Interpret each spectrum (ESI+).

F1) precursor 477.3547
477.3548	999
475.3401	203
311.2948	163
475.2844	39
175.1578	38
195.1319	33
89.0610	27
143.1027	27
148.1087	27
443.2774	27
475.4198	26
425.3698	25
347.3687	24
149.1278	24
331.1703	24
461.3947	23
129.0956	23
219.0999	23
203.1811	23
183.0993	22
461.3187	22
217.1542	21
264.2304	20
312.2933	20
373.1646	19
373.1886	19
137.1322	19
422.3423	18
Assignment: Small ions: 149.1278 C6H17N2O2+, 137.1322 C10H17+. Formula: undetermined. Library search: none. Retention 517 s.

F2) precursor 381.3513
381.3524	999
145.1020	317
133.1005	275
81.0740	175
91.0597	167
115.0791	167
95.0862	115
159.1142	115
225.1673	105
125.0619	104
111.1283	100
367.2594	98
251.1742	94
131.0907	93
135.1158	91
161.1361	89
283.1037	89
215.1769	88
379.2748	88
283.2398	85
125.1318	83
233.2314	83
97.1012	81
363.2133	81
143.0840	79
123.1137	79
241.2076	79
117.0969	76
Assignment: Best ion formula, uncertain: C28H45+. Retention 510 s.

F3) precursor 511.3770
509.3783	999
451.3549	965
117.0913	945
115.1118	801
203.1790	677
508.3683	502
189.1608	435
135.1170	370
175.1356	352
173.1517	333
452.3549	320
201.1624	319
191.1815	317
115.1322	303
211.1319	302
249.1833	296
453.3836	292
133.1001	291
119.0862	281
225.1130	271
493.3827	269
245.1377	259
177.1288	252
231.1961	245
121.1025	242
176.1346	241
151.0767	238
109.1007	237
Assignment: Best ion formula, uncertain: C33H51O4+. Retention 502 s.

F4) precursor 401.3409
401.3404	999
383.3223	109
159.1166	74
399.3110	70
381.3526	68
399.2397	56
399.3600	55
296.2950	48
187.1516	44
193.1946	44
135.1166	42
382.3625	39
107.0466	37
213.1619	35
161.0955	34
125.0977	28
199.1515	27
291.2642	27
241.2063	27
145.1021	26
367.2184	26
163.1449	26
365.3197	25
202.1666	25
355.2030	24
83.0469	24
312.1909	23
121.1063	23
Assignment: Best ion formula, uncertain: C27H45O2+. Retention 508 s.

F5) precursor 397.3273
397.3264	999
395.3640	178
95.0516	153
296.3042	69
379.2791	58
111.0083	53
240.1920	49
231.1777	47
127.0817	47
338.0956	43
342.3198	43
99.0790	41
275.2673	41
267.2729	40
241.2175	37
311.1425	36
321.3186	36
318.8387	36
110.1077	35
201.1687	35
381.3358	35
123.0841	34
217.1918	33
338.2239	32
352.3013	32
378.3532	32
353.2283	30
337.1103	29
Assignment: Best ion formula, uncertain: C22H46NaO4+. This ion alone may not settle the call. Retention 499 s.

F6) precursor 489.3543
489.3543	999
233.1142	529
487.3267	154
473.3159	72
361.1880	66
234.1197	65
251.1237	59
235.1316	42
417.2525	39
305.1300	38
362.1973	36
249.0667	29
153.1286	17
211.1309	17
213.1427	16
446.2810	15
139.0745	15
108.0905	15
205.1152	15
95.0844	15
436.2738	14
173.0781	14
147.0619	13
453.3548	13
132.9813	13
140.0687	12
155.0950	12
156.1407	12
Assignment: Likely formula C28H50O5 ([M+Na]+, ion C28H50NaO5+). Retention 523 s.
Annotated peaks: 489.3543 = precursor | 251.1237 = C12H20NaO4+ | 233.1142 = C12H18NaO3+

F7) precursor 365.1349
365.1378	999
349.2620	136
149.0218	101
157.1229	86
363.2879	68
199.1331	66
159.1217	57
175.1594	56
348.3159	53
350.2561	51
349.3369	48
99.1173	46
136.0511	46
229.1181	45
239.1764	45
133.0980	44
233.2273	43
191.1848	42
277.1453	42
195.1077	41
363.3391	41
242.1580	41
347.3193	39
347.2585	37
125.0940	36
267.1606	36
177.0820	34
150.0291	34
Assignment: Small ions: 157.1229 C9H17O2+, 99.1173 C7H15+. Formula: undetermined. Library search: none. Retention 498 s.

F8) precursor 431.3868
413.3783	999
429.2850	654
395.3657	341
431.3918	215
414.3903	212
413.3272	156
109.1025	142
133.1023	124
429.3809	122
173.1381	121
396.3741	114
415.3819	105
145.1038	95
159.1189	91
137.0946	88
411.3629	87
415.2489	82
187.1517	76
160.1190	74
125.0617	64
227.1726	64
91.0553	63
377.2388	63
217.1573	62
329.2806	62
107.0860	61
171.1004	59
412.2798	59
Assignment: Ion formula C29H51O2+; adduct and structure open. Retention 493 s.

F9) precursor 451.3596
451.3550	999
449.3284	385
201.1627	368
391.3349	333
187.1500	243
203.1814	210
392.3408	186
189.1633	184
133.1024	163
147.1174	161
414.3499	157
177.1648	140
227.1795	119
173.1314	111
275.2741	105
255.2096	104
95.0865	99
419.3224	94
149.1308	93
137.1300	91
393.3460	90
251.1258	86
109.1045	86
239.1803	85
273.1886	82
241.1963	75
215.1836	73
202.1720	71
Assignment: Ion formula C31H47O2+; adduct and structure open. Retention 498 s.

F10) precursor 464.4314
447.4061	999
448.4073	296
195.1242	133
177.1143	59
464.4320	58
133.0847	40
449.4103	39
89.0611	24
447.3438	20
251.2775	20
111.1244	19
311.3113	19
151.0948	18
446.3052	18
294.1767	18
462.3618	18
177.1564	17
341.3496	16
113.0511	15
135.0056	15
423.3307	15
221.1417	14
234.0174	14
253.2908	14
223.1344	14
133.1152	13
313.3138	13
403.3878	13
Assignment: Best ion formula, uncertain: C26H58NO5+. A better scan would help confirm this. Retention 535 s.
Annotated peaks: 464.4320 = precursor | 447.4061 = C26H55O5+ (NH3 lost)
Structure candidates for C26H54O5 [M+NH4]+, most likely first: 2-[2-[2-(2-octadecoxyethoxy)ethoxy]ethoxy]ethanol, CCCCCCCCCCCCCCCCCCOCCOCCOCCOCCO (0.24) | other (0.76)

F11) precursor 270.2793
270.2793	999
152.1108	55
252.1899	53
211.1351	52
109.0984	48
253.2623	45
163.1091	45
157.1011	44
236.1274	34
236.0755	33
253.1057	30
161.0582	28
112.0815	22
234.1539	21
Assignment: Best ion formula, uncertain: C17H36NO+. A better scan would help confirm this. Retention 509 s.

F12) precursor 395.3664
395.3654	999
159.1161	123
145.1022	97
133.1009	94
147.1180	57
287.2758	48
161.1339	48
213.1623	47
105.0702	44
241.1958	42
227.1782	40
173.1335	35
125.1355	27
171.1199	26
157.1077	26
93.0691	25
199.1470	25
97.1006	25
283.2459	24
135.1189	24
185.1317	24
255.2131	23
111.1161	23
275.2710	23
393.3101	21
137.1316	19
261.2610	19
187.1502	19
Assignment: Likely formula C29H50O2 ([M+H-2H2O]+, ion C29H47+). Retention 527 s.
Annotated peaks: 395.3654 = precursor | 275.2710 = C20H35+ (C9H12 lost) | 241.1958 = C18H25+ (C11H22 lost) | 227.1782 = C17H23+ (C12H24 lost) | 213.1623 = C16H21+ (C13H26 lost) | 199.1470 = C15H19+ (C14H28 lost) | 185.1317 = C14H17+ | 173.1335 = C13H17+ | 159.1161 = C12H15+ | 145.1022 = C11H13+ | 137.1316 = C10H17+ | 133.1009 = C10H13+ | 111.1161 = C8H15+ | 105.0702 = C8H9+ | 97.1006 = C7H13+ | 93.0691 = C7H9+
Structure candidates for C29H50O2 [M+H-2H2O]+, most likely first: Ikshusterol, CCC(CCC(C)C1CCC2C3C(O)C=C4CC(O)CCC4(C)C3CCC12C)C(C)C (0.11) | other (0.89)

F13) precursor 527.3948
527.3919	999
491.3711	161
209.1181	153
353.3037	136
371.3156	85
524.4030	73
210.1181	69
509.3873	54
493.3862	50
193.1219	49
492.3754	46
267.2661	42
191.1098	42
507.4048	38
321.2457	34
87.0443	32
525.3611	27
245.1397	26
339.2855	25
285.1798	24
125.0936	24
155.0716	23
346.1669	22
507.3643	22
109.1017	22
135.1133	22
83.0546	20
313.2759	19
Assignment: Neutral losses: 2 H2O to 491.3711. Small ions: 109.1017 C8H13+, 87.0443 C4H7O2+. Formula: undetermined. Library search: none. Retention 511 s.

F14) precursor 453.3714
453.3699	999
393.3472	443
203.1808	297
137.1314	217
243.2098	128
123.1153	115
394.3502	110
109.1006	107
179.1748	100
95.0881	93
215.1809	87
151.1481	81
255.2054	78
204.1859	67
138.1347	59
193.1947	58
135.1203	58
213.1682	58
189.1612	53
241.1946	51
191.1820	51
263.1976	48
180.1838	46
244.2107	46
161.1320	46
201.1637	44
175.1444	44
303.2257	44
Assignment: Ion formula C31H49O2+; adduct and structure open. Retention 567 s.

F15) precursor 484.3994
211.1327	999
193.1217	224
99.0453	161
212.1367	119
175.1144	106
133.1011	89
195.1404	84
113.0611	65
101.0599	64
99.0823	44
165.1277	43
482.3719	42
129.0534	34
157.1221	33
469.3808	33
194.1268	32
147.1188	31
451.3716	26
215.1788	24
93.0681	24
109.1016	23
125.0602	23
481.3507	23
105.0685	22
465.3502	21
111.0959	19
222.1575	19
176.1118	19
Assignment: Likely formula C28H50O5 ([M+NH4]+, ion C28H54NO5+). Retention 523 s.
Annotated peaks: 211.1327 = C12H19O3+ | 193.1217 = C12H17O2+ | 165.1277 = C11H17O+ | 133.1011 = C10H13+ | 101.0599 = C5H9O2+

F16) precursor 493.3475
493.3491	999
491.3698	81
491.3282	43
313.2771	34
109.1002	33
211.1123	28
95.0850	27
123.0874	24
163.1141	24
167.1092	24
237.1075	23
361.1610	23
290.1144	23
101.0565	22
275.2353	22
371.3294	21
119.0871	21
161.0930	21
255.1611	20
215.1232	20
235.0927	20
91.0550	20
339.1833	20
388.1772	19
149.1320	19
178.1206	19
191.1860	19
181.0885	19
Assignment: Small ions: 149.1320 C11H17+, 95.0850 C7H11+, 91.0550 C7H7+. Formula: undetermined. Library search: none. Retention 504 s.

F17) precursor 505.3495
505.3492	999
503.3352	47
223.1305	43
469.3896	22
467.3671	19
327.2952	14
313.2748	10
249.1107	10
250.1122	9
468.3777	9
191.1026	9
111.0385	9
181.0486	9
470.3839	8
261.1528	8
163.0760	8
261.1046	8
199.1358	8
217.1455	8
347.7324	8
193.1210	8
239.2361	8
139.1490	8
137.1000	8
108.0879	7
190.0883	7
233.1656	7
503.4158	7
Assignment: Ion formula C28H50NaO6+; adduct and structure open. This ion alone may not settle the call. Retention 500 s.

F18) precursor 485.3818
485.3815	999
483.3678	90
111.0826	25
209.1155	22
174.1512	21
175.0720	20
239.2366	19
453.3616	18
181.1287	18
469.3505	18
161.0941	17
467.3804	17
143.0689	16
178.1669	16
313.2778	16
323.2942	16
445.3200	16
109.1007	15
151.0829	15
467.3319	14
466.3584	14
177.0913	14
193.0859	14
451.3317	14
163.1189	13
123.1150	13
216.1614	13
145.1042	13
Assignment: Ion formula C26H54NaO6+; adduct and structure open. This ion alone may not settle the call. Retention 495 s.

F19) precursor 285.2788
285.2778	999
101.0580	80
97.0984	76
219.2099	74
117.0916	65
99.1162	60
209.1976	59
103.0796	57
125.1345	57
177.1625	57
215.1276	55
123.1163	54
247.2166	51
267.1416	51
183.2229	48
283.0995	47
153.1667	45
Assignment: Ion formula C18H37O2+; adduct and structure open. Retention 512 s.

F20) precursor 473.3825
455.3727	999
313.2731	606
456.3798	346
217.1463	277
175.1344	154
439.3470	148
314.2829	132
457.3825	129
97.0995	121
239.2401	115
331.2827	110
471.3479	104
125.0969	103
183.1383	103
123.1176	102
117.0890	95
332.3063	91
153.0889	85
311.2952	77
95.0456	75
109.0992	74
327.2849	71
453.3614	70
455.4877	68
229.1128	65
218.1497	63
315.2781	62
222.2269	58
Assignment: Best ion formula, uncertain: C27H53O6+. Retention 494 s.
Annotated peaks: 455.3727 = C27H51O5+ (H2O lost) | 331.2827 = C19H39O4+ (C8H14O2 lost) | 313.2731 = C19H37O3+ (C8H16O3 lost) | 311.2952 = C20H39O2+ (C7H14O4 lost) | 183.1383 = C11H19O2+ | 125.0969 = C8H13O+ | 123.1176 = C9H15+

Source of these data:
Source given for the study: Homo sapiens
MS platform: maXis
Preparation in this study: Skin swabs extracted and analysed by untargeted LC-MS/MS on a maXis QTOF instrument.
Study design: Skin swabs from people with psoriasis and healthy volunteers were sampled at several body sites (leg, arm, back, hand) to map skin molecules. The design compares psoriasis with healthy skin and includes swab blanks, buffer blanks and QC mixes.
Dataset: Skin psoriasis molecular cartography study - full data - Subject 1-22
